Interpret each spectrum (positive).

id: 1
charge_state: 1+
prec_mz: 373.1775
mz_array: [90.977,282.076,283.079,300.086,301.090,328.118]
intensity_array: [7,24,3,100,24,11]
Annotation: Ion formula probably C20H30KO4+. This ion alone may not settle the call. Some main peaks are unassigned, so the spectrum may be mixed. Retention 229 s.

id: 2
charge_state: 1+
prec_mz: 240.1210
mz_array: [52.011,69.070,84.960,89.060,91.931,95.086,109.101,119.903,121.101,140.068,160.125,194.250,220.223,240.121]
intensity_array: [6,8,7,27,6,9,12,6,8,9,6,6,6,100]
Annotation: Unknown. Retention 260 s.

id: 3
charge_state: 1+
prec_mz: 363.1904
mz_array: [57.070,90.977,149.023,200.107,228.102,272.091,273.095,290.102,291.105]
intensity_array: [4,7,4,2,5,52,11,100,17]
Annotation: Formula candidates: C19H27N2O5+ (score 0.09, explains 49%). Retention 217 s.

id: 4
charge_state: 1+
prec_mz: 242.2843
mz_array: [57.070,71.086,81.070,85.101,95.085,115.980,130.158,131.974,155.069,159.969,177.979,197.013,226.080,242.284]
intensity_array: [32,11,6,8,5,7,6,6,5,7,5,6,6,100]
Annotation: Ion formula C16H36N+; adduct and structure open. Retention 297 s.

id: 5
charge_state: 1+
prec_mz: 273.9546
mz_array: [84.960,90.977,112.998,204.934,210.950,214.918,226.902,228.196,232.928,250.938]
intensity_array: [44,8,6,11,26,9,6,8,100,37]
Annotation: Likely inorganic or metal-containing ion. Confidence 0.80. Retention 246 s.

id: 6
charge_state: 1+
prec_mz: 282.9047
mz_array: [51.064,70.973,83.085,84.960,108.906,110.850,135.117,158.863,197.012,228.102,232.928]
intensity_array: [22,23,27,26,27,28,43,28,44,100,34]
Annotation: Unknown. Retention 208 s.

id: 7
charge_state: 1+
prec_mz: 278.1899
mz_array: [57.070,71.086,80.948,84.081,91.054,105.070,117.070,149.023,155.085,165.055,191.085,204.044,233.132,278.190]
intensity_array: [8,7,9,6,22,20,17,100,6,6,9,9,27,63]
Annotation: Ion formula C20H24N+; adduct and structure open. Retention 307 s.

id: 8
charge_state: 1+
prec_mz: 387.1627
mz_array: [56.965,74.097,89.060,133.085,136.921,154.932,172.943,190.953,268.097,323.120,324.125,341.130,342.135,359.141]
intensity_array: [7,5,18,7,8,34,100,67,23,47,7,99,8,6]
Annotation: No annotation. Retention 302 s.

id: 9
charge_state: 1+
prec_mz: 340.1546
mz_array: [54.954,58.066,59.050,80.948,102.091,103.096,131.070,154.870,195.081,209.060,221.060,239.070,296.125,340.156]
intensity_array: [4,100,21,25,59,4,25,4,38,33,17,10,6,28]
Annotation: Formula candidates: C20H22NO4+ (score 0.84, explains 73%). If C20H22NO4+: fragment formulas: 239.070 C15H11O3+, 221.060 C15H9O2+, 209.060 C14H9O2+, 195.081 C14H11O+, 131.070 C6H11O3+, 102.091 C5H12NO+, 59.050 C3H7O+, 58.066 C3H8N+. Retention 182 s.

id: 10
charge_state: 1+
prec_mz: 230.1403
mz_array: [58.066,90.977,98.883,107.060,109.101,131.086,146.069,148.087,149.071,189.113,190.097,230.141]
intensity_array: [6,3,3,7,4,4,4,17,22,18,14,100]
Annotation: Ion formula probably C12H16N5+. Confidence 0.66. Retention 298 s.
Assigned peaks: 230.141 precursor; 189.113 C10H13N4+ (loss of C2H3N); 148.087 C8H10N3+ (loss of C4H6N2); 109.101 C8H13+; 107.060 C6H7N2+; 58.066 C3H8N+

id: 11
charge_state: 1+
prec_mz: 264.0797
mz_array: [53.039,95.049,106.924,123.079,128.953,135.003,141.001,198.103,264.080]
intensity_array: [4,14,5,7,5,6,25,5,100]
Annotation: [M+H]+ of C12H13N3O2S, probably N-(4,6-dimethylpyrimidin-2-yl)benzenesulfonamide, Cc1cc(C)nc(NS(=O)(=O)c2ccccc2)n1. Confidence 0.71. Retention 172 s.
Assigned peaks: 264.080 precursor; 198.103 C12H12N3+ (loss of H2O2S); 141.001 C6H5O2S+ (piece *S(=O)(=O)c1ccccc1); 123.079 C6H9N3+•; 95.049 C6H7O+; 53.039 C4H5+
Possible structures for C12H13N3O2S [M+H]+ (probability): N-(4,6-dimethylpyrimidin-2-yl)benzenesulfonamide, Cc1cc(C)nc(NS(=O)(=O)c2ccccc2)n1 71%; none of these 29%

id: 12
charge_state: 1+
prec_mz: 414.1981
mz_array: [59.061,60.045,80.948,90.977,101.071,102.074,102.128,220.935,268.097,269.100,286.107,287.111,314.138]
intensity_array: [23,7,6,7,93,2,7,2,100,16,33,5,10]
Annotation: Unknown. Retention 285 s.

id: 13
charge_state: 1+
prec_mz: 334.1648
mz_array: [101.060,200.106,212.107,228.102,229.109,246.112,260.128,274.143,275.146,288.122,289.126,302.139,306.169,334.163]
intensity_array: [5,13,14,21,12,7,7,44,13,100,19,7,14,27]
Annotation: Likely formula C18H23NO5 ([M+H]+, ion C18H24NO5+). Confidence 0.86. Retention 254 s.
Assigned peaks: 334.163 precursor; 306.169 C17H24NO4+ (loss of CO); 302.139 C17H20NO4+ (loss of CH4O); 288.122 C16H18NO4+ (loss of C2H6O); 274.143 C16H20NO3+ (loss of C2H4O2); 260.128 C15H18NO3+ (loss of C3H6O2); 246.112 C14H16NO3+ (loss of C4H8O2); 229.109 C14H15NO2+•; 228.102 C14H14NO2+; 212.107 C14H14NO+; 200.106 C13H14NO+; 101.060 C5H9O2+

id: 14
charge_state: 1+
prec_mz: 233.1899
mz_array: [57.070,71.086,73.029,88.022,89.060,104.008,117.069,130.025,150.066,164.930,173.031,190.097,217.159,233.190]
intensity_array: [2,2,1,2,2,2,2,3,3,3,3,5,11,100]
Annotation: Not annotated. Retention 301 s.

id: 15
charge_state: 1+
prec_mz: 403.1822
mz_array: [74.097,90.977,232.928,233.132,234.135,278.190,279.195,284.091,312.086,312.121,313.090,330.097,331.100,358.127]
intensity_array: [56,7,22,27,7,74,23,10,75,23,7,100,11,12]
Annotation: Unknown. Retention 221 s.

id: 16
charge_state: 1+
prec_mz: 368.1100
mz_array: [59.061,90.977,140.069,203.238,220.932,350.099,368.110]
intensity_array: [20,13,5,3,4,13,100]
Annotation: Ion formula C18H19NNaO6+; adduct and structure open. This ion alone may not settle the call. Retention 187 s.

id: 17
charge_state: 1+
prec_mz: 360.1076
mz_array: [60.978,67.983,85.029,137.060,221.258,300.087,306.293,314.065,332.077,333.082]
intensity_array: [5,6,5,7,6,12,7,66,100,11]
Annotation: Likely formula C18H17NO7 ([M+H]+, ion C18H18NO7+). Confidence 0.76. Retention 186 s.
Assigned peaks: 332.077 C16H14NO7+ (loss of C2H4); 314.065 C16H12NO6+ (loss of C2H6O); 300.087 C16H14NO5+ (loss of C2H4O2); 137.060 C8H9O2+; 85.029 C4H5O2+

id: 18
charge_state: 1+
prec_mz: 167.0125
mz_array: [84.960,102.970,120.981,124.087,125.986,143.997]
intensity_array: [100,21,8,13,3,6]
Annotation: Likely calcium adduct ion: CaC5H7N2O2+. Confidence 0.89. Retention 228 s.

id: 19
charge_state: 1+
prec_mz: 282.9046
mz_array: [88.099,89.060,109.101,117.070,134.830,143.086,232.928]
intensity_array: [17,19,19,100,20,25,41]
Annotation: Not annotated. Retention 274 s.

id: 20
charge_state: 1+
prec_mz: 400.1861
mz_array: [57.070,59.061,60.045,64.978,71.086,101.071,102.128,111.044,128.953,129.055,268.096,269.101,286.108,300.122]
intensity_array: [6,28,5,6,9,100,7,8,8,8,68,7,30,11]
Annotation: Formula candidates: C21H26N3O5+ (score 0.53, explains 80%). If right, neutral C21H25N3O5, [M+H]+. If C21H26N3O5+: fragments: 300.122 C17H18NO4+, 286.108 C16H16NO4+, 268.096 C16H14NO3+, 129.055 C6H9O3+, 111.044 C6H7O2+, 102.128 C6H16N+, 101.071 C4H9N2O+, 71.086 C5H11+, 60.045 C2H6NO+, 59.061 C2H7N2+, 57.070 C4H9+. Retention 259 s.

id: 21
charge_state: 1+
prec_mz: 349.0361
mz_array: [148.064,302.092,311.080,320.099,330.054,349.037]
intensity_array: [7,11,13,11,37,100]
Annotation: Ion formula probably C12H14KN4O4S+. This scan alone may not settle the call. Retention 191 s.

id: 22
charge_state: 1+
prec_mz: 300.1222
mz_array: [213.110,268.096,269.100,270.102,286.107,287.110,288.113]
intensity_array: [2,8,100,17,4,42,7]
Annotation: Ion formula probably C17H18NO4+. Some main peaks are unassigned, so the spectrum may be mixed. Retention 259 s.

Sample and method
Species: Mus musculus
Instrument: Q Exactive
Preparation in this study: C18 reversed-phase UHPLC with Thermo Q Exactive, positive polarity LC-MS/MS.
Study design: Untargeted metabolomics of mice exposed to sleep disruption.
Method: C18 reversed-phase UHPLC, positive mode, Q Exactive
Run type: standard
Material: standard mix
Strain: C57BL/6N
Project: ONR MouseStudy
